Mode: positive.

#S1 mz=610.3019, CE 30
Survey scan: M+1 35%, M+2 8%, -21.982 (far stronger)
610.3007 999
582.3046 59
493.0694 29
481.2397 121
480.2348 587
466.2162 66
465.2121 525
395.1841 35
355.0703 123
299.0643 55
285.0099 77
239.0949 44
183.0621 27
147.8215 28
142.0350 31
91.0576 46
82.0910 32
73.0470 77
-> Ion C33H41N5NaO5+, likely [M+Na]+ of C33H41N5O5; structure open. Another ion of the same compound would help confirm this. RT 4.8 min.

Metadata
Species: Chryseobacterium timonianum
Instrument: Thermo Orbitrap Exploris 120
Study design: Psychrophilic and thermophilic bacterial isolates from raw cow milk were re-inoculated into sterilized milk to profile their metabolites. The study asks how the two groups differ in metabolic signatures relevant to milk spoilage and safety. Each isolate has one run per ion mode.
Group: psychrophile
Treatment: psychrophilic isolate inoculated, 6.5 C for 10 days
Strain: isolate C5
Method: positive ion mode
Material: sterilized milk culture
Title: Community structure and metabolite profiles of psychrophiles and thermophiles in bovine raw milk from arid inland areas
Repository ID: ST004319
